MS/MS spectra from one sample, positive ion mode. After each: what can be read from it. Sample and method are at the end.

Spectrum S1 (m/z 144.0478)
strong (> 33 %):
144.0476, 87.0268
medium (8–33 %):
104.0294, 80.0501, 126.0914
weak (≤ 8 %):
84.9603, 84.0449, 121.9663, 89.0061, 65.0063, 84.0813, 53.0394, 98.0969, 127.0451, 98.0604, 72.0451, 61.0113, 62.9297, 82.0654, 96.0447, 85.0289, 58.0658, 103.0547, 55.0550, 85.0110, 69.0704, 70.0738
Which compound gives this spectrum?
Tentatively 5-methylsulfinylpent-4-enenitrile, C[S+]([O-])C=CCCC#N (C6H9NOS, [M+H]+). Confidence 0.62. tR 102 s.
Ranked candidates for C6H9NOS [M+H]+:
  5-methylsulfinylpent-4-enenitrile, C[S+]([O-])C=CCCC#N 0.62
  none of these 0.38
Fragment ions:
  53.0394: C4H5+ loss of C2H5NOS
  65.0063: CH5OS+ loss of C5H5N
  72.0451: C3H6NO+ loss of C3H4S
  80.0501: C5H6N+ loss of CH4OS
  84.0449: C4H6NO+ loss of C2H4S
  84.0813: C5H10N+ loss of COS
  87.0268: C4H7S+ loss of C2H3NO
  89.0061: C3H5OS+ loss of C3H5N
  98.0604: C5H8NO+ loss of CH2S
  144.0476: C6H10NOS+ (precursor)

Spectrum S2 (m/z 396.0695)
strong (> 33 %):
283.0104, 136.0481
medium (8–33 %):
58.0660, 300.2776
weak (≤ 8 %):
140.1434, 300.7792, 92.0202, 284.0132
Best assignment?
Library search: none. Tentative formulas, best first: C10H21N3NaO8P2+, score 0.13. Low-mass fragments fit 140.1434 C9H18N+. tR 106 s.

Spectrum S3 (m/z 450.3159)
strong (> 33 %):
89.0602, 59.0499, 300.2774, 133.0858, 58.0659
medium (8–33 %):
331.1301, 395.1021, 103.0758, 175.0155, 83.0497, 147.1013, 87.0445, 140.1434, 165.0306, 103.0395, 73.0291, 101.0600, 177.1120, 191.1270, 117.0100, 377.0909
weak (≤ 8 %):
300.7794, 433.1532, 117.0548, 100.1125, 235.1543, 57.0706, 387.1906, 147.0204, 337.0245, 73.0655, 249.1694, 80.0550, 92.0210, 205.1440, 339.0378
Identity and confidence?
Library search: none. No formula scored well. Low-mass fragments fit 140.1434 C9H18N+, 117.0548 C5H9O3+, 103.0758 C5H11O2+, 103.0395 C4H7O3+, 101.0600 C5H9O2+, 100.1125 C6H14N+, 89.0602 C4H9O2+, 87.0445 C4H7O2+, 83.0497 C5H7O+, 73.0291 C3H5O2+. tR 109 s.

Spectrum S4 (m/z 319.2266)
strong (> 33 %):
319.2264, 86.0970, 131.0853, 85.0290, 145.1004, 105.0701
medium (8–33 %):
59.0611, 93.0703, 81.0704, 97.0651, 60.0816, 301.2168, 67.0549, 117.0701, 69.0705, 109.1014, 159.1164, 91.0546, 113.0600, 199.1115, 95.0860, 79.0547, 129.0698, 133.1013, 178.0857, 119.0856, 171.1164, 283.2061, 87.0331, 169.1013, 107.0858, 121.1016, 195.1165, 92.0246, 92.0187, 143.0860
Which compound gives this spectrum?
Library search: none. No formula scored well. Precursor loses H2O to 301.2168, 2 H2O to 283.2061. Low-mass fragments fit 143.0860 C11H11+, 133.1013 C10H13+, 129.0698 C10H9+, 121.1016 C9H13+, 119.0856 C9H11+, 117.0701 C9H9+, 113.0600 C6H9O2+, 109.1014 C8H13+, 107.0858 C8H11+, 105.0701 C8H9+, 97.0651 C6H9O+, 95.0860 C7H11+, 93.0703 C7H9+, 92.0246 C4H2N3+, 91.0546 C7H7+, 86.0970 C5H12N+, 85.0290 C4H5O2+, 81.0704 C6H9+, 79.0547 C6H7+, 69.0705 C5H9+, 67.0549 C5H7+. tR 119 s.

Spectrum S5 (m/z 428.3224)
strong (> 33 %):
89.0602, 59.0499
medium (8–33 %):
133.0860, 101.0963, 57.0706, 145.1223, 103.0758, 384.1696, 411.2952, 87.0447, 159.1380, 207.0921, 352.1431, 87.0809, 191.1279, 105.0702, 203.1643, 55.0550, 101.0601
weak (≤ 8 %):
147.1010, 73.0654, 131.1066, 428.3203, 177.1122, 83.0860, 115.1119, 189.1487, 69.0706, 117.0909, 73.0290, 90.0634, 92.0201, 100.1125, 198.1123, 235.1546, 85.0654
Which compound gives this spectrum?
Ion C20H46NO8+, likely [M+NH4]+ of C20H42O8; structure open. Class: Organooxygen compounds. Confidence 0.90. tR 122 s.
Fragment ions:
  55.0550: C4H7+
  57.0706: C4H9+
  59.0499: C3H7O+
  73.0654: C4H9O+
  83.0860: C6H11+
  87.0447: C4H7O2+
  87.0809: C5H11O+
  89.0602: C4H9O2+
  101.0601: C5H9O2+
  101.0963: C6H13O+
  103.0758: C5H11O2+
  105.0702: C8H9+
  115.1119: C7H15O+
  131.1066: C7H15O2+
  133.0860: C6H13O3+
  145.1223: C8H17O2+
  159.1380: C9H19O2+
  177.1122: C8H17O4+
  191.1279: C9H19O4+
  203.1643: C11H23O3+
  428.3203: C20H46NO8+ (precursor)

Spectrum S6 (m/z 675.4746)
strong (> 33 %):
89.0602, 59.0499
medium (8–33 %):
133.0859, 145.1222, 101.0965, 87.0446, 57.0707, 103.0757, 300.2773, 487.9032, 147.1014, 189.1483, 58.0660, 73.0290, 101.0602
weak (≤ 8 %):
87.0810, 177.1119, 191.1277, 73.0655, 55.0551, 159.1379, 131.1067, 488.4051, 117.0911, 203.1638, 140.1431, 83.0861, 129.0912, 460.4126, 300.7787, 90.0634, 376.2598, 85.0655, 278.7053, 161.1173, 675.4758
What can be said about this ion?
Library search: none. No formula scored well. Low-mass fragments fit 133.0859 C6H13O3+, 131.1067 C7H15O2+, 117.0911 C6H13O2+, 103.0757 C5H11O2+, 101.0965 C6H13O+, 101.0602 C5H9O2+, 89.0602 C4H9O2+, 87.0810 C5H11O+, 87.0446 C4H7O2+, 73.0655 C4H9O+, 73.0290 C3H5O2+. tR 124 s.

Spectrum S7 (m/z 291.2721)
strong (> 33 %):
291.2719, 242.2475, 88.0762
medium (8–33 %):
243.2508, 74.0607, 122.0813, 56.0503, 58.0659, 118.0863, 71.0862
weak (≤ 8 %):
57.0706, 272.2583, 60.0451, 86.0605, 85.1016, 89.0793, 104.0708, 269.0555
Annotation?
Ion formula probably C16H36NO3+. What was isolated is the M+1 isotope of that ion. Confidence 0.85. tR 148 s.

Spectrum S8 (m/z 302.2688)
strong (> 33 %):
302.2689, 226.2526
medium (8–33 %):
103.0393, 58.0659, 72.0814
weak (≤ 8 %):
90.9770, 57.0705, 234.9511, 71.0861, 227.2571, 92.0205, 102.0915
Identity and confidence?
Ion C17H36NO3+, likely [M+H]+ of C17H35NO3; structure open. tR 153 s.

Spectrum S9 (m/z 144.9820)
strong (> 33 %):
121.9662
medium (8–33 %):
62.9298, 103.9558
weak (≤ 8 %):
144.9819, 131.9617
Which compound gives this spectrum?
Likely inorganic or metal-containing ion. Confidence 0.80. tR 173 s.

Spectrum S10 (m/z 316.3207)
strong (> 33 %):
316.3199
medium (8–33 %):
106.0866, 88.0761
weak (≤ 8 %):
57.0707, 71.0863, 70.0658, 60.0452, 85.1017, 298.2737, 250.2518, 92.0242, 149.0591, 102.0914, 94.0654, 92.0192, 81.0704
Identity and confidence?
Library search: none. Tentative formulas, best first: C19H42NO2+, score 0.73. Under C19H42NO2+: fragments: 106.0866 C4H12NO2+, 88.0761 C4H10NO+, 85.1017 C6H13+, 71.0863 C5H11+, 70.0658 C4H8N+, 60.0452 C2H6NO+, 57.0707 C4H9+. tR 177 s.

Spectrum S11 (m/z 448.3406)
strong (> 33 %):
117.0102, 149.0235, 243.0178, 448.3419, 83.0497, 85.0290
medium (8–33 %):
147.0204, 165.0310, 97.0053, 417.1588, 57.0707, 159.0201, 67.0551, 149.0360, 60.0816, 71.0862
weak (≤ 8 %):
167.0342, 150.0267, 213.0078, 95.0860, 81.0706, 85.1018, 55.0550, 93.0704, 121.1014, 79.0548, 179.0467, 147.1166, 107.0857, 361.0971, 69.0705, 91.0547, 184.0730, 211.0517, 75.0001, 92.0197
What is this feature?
Ion formula probably C27H46NO4+. This scan alone may not settle the call. Much of the strong signal is not assigned to this ion. tR 180 s.

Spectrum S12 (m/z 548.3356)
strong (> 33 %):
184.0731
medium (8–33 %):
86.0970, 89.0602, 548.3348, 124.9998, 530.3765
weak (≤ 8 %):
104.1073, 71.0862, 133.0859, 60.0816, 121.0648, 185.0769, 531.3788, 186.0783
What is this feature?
The ion is C27H51NO8P+. This scan alone may not settle the call. Confidence 0.91. tR 197 s.
Fragment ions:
  60.0816: C3H10N+
  71.0862: C5H11+
  86.0970: C5H12N+
  104.1073: C5H14NO+
  124.9998: C2H6O4P+
  184.0731: C5H15NO4P+
  548.3348: C27H51NO8P+ (precursor)

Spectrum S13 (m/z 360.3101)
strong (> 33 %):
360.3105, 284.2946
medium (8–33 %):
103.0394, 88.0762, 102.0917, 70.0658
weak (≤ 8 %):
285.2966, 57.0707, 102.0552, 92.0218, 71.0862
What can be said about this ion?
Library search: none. No formula scored well. Low-mass fragments fit 103.0394 C4H7O3+, 102.0917 C5H12NO+, 88.0762 C4H10NO+, 70.0658 C4H8N+. tR 201 s.

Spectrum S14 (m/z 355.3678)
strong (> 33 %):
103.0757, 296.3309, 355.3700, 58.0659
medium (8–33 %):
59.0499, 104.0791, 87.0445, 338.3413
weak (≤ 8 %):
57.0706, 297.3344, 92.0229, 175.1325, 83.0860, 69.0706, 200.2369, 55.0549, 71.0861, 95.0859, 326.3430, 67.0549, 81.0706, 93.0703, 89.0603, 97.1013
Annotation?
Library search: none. No formula scored well. Low-mass fragments fit 103.0757 C5H11O2+, 87.0445 C4H7O2+, 83.0860 C6H11+. tR 290 s.

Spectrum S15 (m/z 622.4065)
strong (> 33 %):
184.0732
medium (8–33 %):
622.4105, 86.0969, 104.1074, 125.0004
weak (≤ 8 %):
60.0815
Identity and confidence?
Likely the lipid PC 23:1;O (C31H60NO9P, [M+H]+). Confidence 0.78. tR 298 s.
Fragment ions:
  60.0815: C3H10N+
  86.0969: C5H12N+
  104.1074: C5H14NO+
  125.0004: C2H6O4P+
  184.0732: C5H15NO4P+
  622.4105: C31H61NO9P+ (precursor)

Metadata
Organism: Homo sapiens
Mass spectrometer: Q-Exactive MS
Study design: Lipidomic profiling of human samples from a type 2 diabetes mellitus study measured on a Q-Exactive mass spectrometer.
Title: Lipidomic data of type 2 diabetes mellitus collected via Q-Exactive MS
Tags: metabolomics
Repository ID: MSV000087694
